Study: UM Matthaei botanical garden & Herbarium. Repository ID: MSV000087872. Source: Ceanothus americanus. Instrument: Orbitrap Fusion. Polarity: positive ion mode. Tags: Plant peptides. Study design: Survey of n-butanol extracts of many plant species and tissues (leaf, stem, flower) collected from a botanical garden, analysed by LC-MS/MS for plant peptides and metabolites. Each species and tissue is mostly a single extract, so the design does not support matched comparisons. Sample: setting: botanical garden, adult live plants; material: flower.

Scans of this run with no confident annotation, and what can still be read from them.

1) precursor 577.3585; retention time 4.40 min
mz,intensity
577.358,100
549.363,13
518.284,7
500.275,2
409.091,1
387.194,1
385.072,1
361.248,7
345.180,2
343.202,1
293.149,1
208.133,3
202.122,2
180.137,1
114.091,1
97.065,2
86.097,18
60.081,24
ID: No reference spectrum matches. Formula: undetermined. Precursor loses CO to 549.363, C3H9N to 518.284. Low-mass fragments fit 97.065 C6H9O+, 86.097 C5H12N+, 60.081 C3H10N+. Often a marker: 86.097 (leucine or isoleucine immonium); isomers are possible.

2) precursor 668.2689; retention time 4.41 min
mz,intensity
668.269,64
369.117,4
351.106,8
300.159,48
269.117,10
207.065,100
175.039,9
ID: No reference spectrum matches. Tentative formulas, best first: C28H47NO15P+ (score 0.30, explains 100%); C35H42NO12+ (score 0.14, explains 97%).

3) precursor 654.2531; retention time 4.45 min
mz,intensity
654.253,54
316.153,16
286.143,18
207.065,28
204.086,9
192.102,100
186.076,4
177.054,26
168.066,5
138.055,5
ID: Best ion formula, uncertain: C34H40NO12+. A better scan would help confirm this.
Peak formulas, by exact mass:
m/z 654.253 C34H40NO12+ precursor
m/z 316.153 C18H22NO4+
m/z 286.143 C17H20NO3+
m/z 207.065 C11H11O4+
m/z 204.086 C8H14NO5+
m/z 192.102 C11H14NO2+
m/z 186.076 C8H12NO4+
m/z 177.054 C10H9O3+
m/z 168.066 C8H10NO3+
m/z 138.055 C7H8NO2+

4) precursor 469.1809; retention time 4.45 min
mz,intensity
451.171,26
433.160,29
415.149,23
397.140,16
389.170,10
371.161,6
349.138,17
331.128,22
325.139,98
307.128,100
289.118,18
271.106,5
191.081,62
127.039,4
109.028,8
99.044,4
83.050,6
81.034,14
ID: Best ion formula, uncertain: C21H29N2O10+.
Peak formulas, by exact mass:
m/z 451.171 C21H27N2O9+ (loss of H2O)
m/z 433.160 C21H25N2O8+ (loss of 2 H2O)
m/z 415.149 C21H23N2O7+ (loss of 3 H2O)
m/z 397.140 C21H21N2O6+ (loss of H8O4)
m/z 389.170 C20H25N2O6+ (loss of CH4O4)
m/z 371.161 C20H23N2O5+ (loss of CH6O5)
m/z 349.138 C17H21N2O6+ (loss of C4H8O4)
m/z 331.128 C17H19N2O5+ (loss of C4H10O5)
m/z 325.139 C15H21N2O6+ (loss of C6H8O4)
m/z 307.128 C15H19N2O5+ (loss of C6H10O5)
m/z 289.118 C15H17N2O4+ (loss of C6H12O6)
m/z 271.106 C15H15N2O3+ (loss of C6H14O7)
m/z 191.081 C10H11N2O2+
m/z 127.039 C6H7O3+
m/z 109.028 C6H5O2+
m/z 99.044 C5H7O2+
m/z 83.050 C5H7O+
m/z 81.034 C5H5O+

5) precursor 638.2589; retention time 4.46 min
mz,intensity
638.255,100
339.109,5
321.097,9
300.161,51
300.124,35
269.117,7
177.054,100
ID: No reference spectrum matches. Tentative formulas, best first: C34H40NO11+ (score 0.38, explains 95%).

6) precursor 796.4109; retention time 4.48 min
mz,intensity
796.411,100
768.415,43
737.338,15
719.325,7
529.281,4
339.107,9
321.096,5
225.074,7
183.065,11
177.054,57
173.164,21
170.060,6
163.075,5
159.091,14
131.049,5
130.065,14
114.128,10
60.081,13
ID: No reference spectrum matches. Formula: undetermined. Precursor loses CO to 768.415, C3H9N to 737.338. Low-mass fragments fit 159.091 C10H11N2+, 130.065 C9H8N+, 114.128 C7H16N+, 60.081 C3H10N+. Often a marker: 159.091 (tryptophan immonium), 130.065 (indole methylene); isomers are possible.

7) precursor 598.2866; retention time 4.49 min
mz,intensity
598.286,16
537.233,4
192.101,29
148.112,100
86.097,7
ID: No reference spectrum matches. Formula: undetermined. Low-mass fragments fit 148.112 C10H14N+, 86.097 C5H12N+.

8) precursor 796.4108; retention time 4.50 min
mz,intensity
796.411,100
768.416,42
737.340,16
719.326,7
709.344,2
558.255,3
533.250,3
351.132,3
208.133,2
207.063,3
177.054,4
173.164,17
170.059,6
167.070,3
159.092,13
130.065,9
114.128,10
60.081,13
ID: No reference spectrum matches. Formula: undetermined. Precursor loses CO to 768.416. Low-mass fragments fit 159.092 C10H11N2+, 130.065 C9H8N+, 114.128 C7H16N+, 60.081 C3H10N+. Often a marker: 159.092 (tryptophan immonium), 130.065 (indole methylene); isomers are possible.

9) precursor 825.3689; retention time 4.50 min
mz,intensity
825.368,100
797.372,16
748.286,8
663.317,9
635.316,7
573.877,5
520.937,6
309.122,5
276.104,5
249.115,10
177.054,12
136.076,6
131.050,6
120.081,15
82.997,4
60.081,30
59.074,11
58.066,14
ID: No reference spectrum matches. Formula: undetermined. Precursor loses CO to 797.372, C6H10O5 to 663.317. Low-mass fragments fit 136.076 C8H10NO+, 120.081 C8H10N+, 60.081 C3H10N+, 58.066 C3H8N+. Often a marker: 136.076 (tyrosine immonium), 120.081 (phenylalanine immonium); isomers are possible.

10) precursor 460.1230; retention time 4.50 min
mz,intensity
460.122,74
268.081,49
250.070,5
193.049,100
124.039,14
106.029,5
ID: Best ion formula, uncertain: C22H22NO10+.
Candidates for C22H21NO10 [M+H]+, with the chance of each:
Cc1cc(=O)c2c(O)cc(OC3OC(COC(=O)c4cccnc4)C(O)C(O)C3O)cc2o1 (in silico), p=11%
not listed, p=89%
Peak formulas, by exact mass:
m/z 460.122 C22H22NO10+ precursor
m/z 268.081 C12H14NO6+ (loss of C10H8O4)
m/z 250.070 C12H12NO5+
m/z 193.049 C10H9O4+
m/z 124.039 C6H6NO2+
m/z 106.029 C6H4NO+

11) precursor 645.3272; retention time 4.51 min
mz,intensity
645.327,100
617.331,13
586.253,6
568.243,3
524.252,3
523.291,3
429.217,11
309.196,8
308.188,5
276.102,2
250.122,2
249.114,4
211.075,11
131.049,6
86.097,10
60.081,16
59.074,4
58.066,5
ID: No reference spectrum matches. Formula: undetermined. Precursor loses CO to 617.331, C3H9N to 586.253. Low-mass fragments fit 86.097 C5H12N+, 60.081 C3H10N+, 58.066 C3H8N+. Often a marker: 86.097 (leucine or isoleucine immonium); isomers are possible.

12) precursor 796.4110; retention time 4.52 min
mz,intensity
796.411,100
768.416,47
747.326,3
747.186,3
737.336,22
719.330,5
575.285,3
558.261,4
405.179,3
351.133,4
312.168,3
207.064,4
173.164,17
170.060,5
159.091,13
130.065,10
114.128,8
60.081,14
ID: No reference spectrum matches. Formula: undetermined. Precursor loses CO to 768.416, C3H9N to 737.336. Low-mass fragments fit 159.091 C10H11N2+, 130.065 C9H8N+, 114.128 C7H16N+, 60.081 C3H10N+. Often a marker: 159.091 (tryptophan immonium), 130.065 (indole methylene); isomers are possible.

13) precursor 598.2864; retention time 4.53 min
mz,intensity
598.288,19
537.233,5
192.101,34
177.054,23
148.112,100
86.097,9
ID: Best ion formula, uncertain: C29H44NO12+. This ion alone may not settle the call.
Peak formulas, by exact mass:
m/z 598.288 C29H44NO12+ precursor
m/z 537.233 C27H37O11+ (loss of C2H7NO)
m/z 192.101 C11H14NO2+
m/z 177.054 C10H9O3+

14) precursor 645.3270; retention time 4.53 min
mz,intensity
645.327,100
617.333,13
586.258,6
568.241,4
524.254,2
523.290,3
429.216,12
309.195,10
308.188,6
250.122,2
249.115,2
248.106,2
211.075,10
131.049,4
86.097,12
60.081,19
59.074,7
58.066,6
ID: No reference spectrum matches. Formula: undetermined. Precursor loses CO to 617.333. Low-mass fragments fit 86.097 C5H12N+, 60.081 C3H10N+, 58.066 C3H8N+. Often a marker: 86.097 (leucine or isoleucine immonium); isomers are possible.

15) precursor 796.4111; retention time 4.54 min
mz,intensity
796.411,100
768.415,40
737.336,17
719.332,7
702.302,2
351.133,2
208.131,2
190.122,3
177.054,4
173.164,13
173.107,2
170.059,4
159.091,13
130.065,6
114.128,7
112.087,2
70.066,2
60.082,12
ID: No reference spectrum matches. Formula: undetermined. Precursor loses CO to 768.415, C3H9N to 737.336. Low-mass fragments fit 173.107 C11H13N2+, 159.091 C10H11N2+, 130.065 C9H8N+, 114.128 C7H16N+, 112.087 C5H10N3+, 60.082 C3H10N+. Often a marker: 159.091 (tryptophan immonium); isomers are possible.

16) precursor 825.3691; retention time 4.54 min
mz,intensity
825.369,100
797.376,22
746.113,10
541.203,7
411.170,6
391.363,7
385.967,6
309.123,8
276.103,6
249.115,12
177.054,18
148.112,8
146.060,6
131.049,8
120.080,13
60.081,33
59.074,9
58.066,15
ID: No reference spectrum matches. Formula: undetermined. Precursor loses CO to 797.376. Low-mass fragments fit 148.112 C10H14N+, 120.080 C8H10N+, 60.081 C3H10N+, 58.066 C3H8N+. Often a marker: 120.080 (phenylalanine immonium); isomers are possible.

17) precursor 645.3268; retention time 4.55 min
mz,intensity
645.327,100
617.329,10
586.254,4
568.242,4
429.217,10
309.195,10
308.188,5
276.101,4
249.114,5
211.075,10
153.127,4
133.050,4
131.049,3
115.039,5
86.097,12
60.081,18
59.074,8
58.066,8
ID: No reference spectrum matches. Formula: undetermined. Precursor loses C3H9N to 586.254. Low-mass fragments fit 115.039 C5H7O3+, 86.097 C5H12N+, 60.081 C3H10N+, 58.066 C3H8N+. Often a marker: 86.097 (leucine or isoleucine immonium); isomers are possible.

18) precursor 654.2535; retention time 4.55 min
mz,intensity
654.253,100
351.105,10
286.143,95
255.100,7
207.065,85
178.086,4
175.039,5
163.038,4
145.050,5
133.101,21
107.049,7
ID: Ion C34H40NO12+, likely [M+H]+ of C34H39NO12; structure open. A better scan would help confirm this.
Peak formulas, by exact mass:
m/z 654.253 C34H40NO12+ precursor
m/z 286.143 C17H20NO3+
m/z 255.100 C16H15O3+
m/z 207.065 C11H11O4+
m/z 178.086 C10H12NO2+
m/z 175.039 C10H7O3+
m/z 163.038 C9H7O3+
m/z 145.050 C6H9O4+
m/z 133.101 C10H13+
m/z 107.049 C7H7O+

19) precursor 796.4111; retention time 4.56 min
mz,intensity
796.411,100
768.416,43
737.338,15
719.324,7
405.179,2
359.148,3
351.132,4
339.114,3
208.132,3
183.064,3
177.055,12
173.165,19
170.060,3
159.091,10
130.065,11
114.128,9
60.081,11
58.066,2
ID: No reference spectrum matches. Formula: undetermined. Precursor loses CO to 768.416, C3H9N to 737.338. Low-mass fragments fit 173.165 C9H21N2O+, 159.091 C10H11N2+, 130.065 C9H8N+, 114.128 C7H16N+, 60.081 C3H10N+, 58.066 C3H8N+. Often a marker: 159.091 (tryptophan immonium), 130.065 (indole methylene); isomers are possible.

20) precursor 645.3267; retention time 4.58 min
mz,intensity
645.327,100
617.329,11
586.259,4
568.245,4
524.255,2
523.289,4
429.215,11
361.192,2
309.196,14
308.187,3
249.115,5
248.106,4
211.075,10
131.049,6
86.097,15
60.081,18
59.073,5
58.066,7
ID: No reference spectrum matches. Formula: undetermined. Low-mass fragments fit 86.097 C5H12N+, 60.081 C3H10N+, 58.066 C3H8N+. Often a marker: 86.097 (leucine or isoleucine immonium); isomers are possible.

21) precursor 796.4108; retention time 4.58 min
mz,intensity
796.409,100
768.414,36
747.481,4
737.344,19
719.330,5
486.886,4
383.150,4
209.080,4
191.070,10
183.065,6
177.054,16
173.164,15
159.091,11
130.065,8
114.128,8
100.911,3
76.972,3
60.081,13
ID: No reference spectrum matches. Formula: undetermined. Precursor loses CO to 768.414. Low-mass fragments fit 159.091 C10H11N2+, 130.065 C9H8N+, 114.128 C7H16N+, 60.081 C3H10N+. Often a marker: 159.091 (tryptophan immonium), 130.065 (indole methylene); isomers are possible.

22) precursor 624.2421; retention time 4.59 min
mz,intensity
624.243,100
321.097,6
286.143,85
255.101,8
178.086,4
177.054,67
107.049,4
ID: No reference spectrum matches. Tentative formulas, best first: C26H43NO14P+ (score 0.86, explains 90%). Assuming C26H43NO14P+: peaks explained: 321.097 C16H17O7+, 286.143 C17H20NO3+, 255.101 C16H15O3+, 178.086 C10H12NO2+, 177.054 C10H9O3+, 107.049 C7H7O+.

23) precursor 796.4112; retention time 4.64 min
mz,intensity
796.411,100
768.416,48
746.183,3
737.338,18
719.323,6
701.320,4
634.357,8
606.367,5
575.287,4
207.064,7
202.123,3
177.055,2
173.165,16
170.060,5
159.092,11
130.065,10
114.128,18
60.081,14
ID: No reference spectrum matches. Formula: undetermined. Precursor loses CO to 768.416, C3H9N to 737.338, C6H10O5 to 634.357. Low-mass fragments fit 159.092 C10H11N2+, 130.065 C9H8N+, 114.128 C7H16N+, 60.081 C3H10N+. Often a marker: 159.092 (tryptophan immonium), 130.065 (indole methylene); isomers are possible.

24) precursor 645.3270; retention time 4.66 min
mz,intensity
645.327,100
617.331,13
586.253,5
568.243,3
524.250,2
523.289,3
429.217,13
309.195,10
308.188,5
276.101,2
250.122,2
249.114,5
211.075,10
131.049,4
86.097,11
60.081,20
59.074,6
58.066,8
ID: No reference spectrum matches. Formula: undetermined. Precursor loses CO to 617.331, C3H9N to 586.253. Low-mass fragments fit 86.097 C5H12N+, 60.081 C3H10N+, 58.066 C3H8N+. Often a marker: 86.097 (leucine or isoleucine immonium); isomers are possible.

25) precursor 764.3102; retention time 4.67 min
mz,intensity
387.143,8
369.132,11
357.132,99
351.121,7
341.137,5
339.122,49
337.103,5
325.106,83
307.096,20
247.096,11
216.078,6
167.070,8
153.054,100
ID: [M+NH4]+ of C37H46O16; a weak lead is COc1cc(C(O)C(CO)Oc2c(OC)cc(C3Oc4c(OC)cc(C=CCO)cc4C3COC3OC(CO)C(O)C(O)C3O)cc2OC)ccc1O or something close to it. Likely class: 2-arylbenzofuran flavonoids.
Candidates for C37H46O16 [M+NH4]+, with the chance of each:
COc1cc(C(O)C(CO)Oc2c(OC)cc(C3Oc4c(OC)cc(C=CCO)cc4C3COC3OC(CO)C(O)C(O)C3O)cc2OC)ccc1O, p=13%
COc1cc(C(O)C(CO)Oc2c(OC)cc(C3Oc4c(OC)cc(C=CCO)cc4C3CO)cc2OC)ccc1OC1OC(CO)C(O)C(O)C1O (in silico), p=3%
not listed, p=84%
Peak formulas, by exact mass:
m/z 387.143 C21H23O7+
m/z 369.132 C21H21O6+
m/z 357.132 C20H21O6+
m/z 351.121 C21H19O5+
m/z 341.137 C20H21O5+
m/z 339.122 C20H19O5+
m/z 325.106 C19H17O5+
m/z 307.096 C19H15O4+
m/z 247.096 C14H15O4+
m/z 167.070 C9H11O3+
m/z 153.054 C8H9O3+
